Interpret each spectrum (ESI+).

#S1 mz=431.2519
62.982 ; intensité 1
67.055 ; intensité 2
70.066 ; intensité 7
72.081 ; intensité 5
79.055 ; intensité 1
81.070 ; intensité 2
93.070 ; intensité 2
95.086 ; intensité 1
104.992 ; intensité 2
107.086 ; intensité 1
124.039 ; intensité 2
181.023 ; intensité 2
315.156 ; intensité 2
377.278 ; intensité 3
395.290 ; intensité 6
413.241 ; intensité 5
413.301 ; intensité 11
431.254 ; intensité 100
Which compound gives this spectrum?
Precursor loses H2O to 413.241. Low-mass fragments fit 107.086 C8H11+, 95.086 C7H11+, 93.070 C7H9+, 81.070 C6H9+, 79.055 C6H7+, 72.081 C4H10N+, 70.066 C4H8N+, 67.055 C5H7+. No formula scored well. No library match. The spectrum may be mixed. Elutes at 331 s. Collision energy 40.

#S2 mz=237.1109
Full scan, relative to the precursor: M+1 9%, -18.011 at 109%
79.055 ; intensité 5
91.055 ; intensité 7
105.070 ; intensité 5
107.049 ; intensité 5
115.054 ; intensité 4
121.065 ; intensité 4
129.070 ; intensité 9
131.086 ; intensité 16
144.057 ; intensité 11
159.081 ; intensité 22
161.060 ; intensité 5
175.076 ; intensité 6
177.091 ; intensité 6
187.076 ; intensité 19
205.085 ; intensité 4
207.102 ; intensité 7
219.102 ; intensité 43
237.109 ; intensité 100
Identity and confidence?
Precursor loses H2O to 219.102, CH2O to 207.102, C2H4O2 to 177.091. Low-mass fragments fit 131.086 C10H11+, 129.070 C10H9+, 121.065 C8H9O+, 115.054 C9H7+, 107.049 C7H7O+, 105.070 C8H9+, 91.055 C7H7+, 79.055 C6H7+. No formula scored well. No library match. Elutes at 331 s. Collision energy 40.

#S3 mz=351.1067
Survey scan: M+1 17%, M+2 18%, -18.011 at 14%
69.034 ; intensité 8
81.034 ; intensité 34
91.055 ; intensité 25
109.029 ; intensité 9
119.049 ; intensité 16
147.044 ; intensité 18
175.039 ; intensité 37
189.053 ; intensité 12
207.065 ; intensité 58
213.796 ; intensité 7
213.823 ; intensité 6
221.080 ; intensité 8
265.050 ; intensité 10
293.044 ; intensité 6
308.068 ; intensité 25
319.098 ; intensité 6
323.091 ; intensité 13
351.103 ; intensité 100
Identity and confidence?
Low-mass fragments fit 109.029 C6H5O2+, 91.055 C7H7+, 81.034 C5H5O+, 69.034 C4H5O+. Candidate ion formulas, none certain: C11H20N4O7P+, score 0.25. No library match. Elutes at 331 s. Collision energy 40.

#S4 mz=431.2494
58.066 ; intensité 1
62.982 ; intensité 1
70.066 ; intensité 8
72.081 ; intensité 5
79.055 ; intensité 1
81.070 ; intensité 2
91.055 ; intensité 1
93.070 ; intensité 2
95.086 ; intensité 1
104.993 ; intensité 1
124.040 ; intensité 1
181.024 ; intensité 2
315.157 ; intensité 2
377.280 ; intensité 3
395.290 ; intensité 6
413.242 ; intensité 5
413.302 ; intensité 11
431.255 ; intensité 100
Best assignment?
Low-mass fragments fit 124.040 C6H6NO2+, 95.086 C7H11+, 93.070 C7H9+, 91.055 C7H7+, 81.070 C6H9+, 79.055 C6H7+, 72.081 C4H10N+, 70.066 C4H8N+, 58.066 C3H8N+. No formula scored well. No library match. The spectrum may be mixed. Elutes at 332 s. Collision energy 40.

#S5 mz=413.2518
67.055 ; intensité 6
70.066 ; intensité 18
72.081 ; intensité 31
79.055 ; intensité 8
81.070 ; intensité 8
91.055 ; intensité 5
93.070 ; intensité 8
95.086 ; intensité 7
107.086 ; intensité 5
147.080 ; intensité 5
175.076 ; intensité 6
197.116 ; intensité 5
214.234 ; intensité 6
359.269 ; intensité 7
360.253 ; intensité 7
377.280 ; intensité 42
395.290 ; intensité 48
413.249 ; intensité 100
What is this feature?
Low-mass fragments fit 107.086 C8H11+, 95.086 C7H11+, 93.070 C7H9+, 91.055 C7H7+, 81.070 C6H9+, 79.055 C6H7+, 72.081 C4H10N+, 70.066 C4H8N+, 67.055 C5H7+. No formula scored well. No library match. The spectrum may be mixed. Elutes at 332 s. Collision energy 40.

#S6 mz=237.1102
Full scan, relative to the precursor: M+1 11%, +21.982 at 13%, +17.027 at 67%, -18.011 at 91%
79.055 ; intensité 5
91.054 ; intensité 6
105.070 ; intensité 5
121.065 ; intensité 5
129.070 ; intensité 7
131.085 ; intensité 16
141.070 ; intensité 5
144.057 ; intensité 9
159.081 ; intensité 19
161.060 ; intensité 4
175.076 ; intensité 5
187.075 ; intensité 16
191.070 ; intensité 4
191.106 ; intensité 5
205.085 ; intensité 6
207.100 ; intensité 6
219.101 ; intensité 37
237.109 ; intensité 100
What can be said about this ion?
Precursor loses H2O to 219.101, CH2O to 207.100, CH4O to 205.085, CH2O2 to 191.106. Low-mass fragments fit 131.085 C10H11+, 121.065 C8H9O+, 79.055 C6H7+. No formula scored well. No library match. Elutes at 332 s. Collision energy 40.

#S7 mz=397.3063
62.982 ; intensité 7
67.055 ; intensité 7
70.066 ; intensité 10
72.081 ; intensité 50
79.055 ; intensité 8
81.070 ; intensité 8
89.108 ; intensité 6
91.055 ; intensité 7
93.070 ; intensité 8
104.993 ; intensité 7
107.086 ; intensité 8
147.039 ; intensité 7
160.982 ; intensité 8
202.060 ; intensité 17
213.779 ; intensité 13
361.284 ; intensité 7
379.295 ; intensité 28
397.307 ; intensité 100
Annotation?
C22H41N2O4+; most likely C22H40N2O4 as [M+H]+. No structure assigned. The spectrum may be mixed. Elutes at 332 s. Collision energy 40.
Assigned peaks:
  67.055 = C5H7+
  70.066 = C4H8N+
  72.081 = C4H10N+
  79.055 = C6H7+
  81.070 = C6H9+
  89.108 = C4H13N2+
  91.055 = C7H7+
  93.070 = C7H9+
  107.086 = C8H11+
  361.284 = C22H37N2O2+ (loss of 2 H2O)
  379.295 = C22H39N2O3+ (loss of H2O)
  397.307 = C22H41N2O4+ (precursor)

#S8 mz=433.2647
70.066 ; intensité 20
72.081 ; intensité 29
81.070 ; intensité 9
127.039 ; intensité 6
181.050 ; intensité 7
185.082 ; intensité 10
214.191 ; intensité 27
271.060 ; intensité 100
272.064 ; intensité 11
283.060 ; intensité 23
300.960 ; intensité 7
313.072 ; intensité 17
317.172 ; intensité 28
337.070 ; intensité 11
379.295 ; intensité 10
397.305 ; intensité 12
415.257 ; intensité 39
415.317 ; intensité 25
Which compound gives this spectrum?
Low-mass fragments fit 127.039 C6H7O3+, 81.070 C6H9+, 72.081 C4H10N+, 70.066 C4H8N+. No formula scored well. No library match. The spectrum may be mixed. Elutes at 333 s. Collision energy 40.

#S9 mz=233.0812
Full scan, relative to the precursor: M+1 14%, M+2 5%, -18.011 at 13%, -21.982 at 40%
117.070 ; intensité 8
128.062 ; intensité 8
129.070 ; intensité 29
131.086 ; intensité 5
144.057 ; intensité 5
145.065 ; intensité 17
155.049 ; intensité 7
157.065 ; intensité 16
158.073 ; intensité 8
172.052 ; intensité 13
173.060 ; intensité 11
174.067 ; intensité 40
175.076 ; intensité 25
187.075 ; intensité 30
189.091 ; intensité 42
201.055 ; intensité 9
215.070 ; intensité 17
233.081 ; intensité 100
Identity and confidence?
C13H13O4+; most likely C13H12O4 as [M+H]+. No structure assigned. Elutes at 333 s. Collision energy 40.
Assigned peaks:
  117.070 = C9H9+
  128.062 = C10H8+•
  129.070 = C10H9+
  131.086 = C10H11+
  144.057 = C10H8O+•
  145.065 = C10H9O+ (loss of C3H4O3)
  155.049 = C11H7O+ (loss of C2H6O3)
  157.065 = C11H9O+ (loss of C2H4O3)
  158.073 = C11H10O+•
  172.052 = C11H8O2+•
  173.060 = C11H9O2+ (loss of C2H4O2)
  175.076 = C11H11O2+ (loss of C2H2O2)
  187.075 = C12H11O2+ (loss of CH2O2)
  189.091 = C12H13O2+ (loss of CO2)
  201.055 = C12H9O3+ (loss of CH4O)
  215.070 = C13H11O3+ (loss of H2O)
  233.081 = C13H13O4+ (precursor)

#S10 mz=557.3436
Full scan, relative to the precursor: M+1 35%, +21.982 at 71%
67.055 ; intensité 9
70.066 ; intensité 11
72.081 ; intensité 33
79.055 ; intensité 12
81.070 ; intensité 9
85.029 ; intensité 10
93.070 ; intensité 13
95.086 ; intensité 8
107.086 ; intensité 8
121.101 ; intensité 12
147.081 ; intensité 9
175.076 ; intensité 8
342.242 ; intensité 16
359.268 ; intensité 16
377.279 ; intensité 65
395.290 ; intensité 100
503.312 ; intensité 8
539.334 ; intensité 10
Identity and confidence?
Precursor loses H2O to 539.334. Candidate ion formulas, none certain: C28H49N2O9+, score 0.81. Top candidate: [M+H]+ of C28H48N2O9. If C28H49N2O9+: peaks explained: 539.334 C28H47N2O8+, 503.312 C28H43N2O6+, 395.290 C22H39N2O4+, 175.076 C11H11O2+, 147.081 C10H11O+, 121.101 C9H13+, 107.086 C8H11+, 95.086 C7H11+, 93.070 C7H9+, 85.029 C4H5O2+, 81.070 C6H9+, 79.055 C6H7+, 72.081 C4H10N+, 70.066 C4H8N+, 67.055 C5H7+. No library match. Elutes at 334 s. Collision energy 40.

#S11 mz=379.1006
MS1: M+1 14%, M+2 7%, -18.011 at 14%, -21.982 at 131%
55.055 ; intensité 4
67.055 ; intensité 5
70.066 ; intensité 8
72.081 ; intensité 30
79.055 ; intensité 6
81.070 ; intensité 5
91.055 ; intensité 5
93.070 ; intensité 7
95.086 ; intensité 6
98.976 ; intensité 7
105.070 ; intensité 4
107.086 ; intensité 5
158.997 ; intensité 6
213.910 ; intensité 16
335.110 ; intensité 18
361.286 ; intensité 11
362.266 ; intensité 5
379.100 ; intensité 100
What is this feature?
Low-mass fragments fit 107.086 C8H11+, 105.070 C8H9+, 95.086 C7H11+, 93.070 C7H9+, 91.055 C7H7+, 81.070 C6H9+, 79.055 C6H7+, 72.081 C4H10N+, 70.066 C4H8N+, 67.055 C5H7+, 55.055 C4H7+. No formula scored well. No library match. Elutes at 334 s. Collision energy 40.

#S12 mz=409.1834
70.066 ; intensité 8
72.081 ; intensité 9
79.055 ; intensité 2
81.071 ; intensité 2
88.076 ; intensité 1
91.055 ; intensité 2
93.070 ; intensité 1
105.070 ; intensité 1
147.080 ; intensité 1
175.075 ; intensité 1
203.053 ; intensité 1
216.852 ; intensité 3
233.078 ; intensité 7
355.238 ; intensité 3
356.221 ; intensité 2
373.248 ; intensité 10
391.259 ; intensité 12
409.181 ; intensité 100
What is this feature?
Low-mass fragments fit 105.070 C8H9+, 93.070 C7H9+, 91.055 C7H7+, 88.076 C4H10NO+, 81.071 C6H9+, 79.055 C6H7+, 72.081 C4H10N+, 70.066 C4H8N+. No formula scored well. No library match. The spectrum may be mixed. Elutes at 334 s. Collision energy 40.

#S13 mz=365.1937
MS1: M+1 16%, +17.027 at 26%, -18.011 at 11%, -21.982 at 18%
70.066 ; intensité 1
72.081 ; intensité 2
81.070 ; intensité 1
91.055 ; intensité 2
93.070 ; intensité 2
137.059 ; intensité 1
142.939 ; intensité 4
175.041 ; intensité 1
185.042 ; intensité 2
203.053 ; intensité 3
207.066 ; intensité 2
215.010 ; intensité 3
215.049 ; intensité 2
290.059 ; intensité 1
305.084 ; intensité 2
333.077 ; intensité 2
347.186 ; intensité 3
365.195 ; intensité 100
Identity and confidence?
Low-mass fragments fit 93.070 C7H9+, 91.055 C7H7+, 81.070 C6H9+, 72.081 C4H10N+, 70.066 C4H8N+. No formula scored well. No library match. Elutes at 334 s. Collision energy 40.

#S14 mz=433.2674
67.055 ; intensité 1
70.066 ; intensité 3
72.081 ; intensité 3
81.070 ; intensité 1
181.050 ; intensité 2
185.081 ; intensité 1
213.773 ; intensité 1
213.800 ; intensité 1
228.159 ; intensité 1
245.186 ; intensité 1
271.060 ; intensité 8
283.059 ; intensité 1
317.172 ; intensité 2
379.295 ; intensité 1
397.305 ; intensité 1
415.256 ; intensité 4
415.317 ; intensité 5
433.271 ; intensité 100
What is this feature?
Composition C22H38N2NaO5+; not identified further. This ion alone may not settle the call. The spectrum may be mixed. Elutes at 335 s. Collision energy 40.

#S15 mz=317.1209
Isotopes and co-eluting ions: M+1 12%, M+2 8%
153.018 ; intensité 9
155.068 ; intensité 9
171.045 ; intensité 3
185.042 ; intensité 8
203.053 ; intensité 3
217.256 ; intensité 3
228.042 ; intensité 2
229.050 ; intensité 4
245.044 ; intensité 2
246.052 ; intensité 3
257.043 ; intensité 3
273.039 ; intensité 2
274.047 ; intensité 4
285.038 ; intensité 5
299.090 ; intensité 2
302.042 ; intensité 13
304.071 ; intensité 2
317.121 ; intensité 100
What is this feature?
Composition C12H22NaO8+; not identified further. A better scan would help confirm this. Elutes at 335 s. Collision energy 40.

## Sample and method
Sample origin: Triticum aestivum
Acquired on: Thermo Q Exactive HF-X Orbitrap
Method: positive polarity, C18
Strain: Zhoumai 22
Material: grain
Extract: 80% methanol
This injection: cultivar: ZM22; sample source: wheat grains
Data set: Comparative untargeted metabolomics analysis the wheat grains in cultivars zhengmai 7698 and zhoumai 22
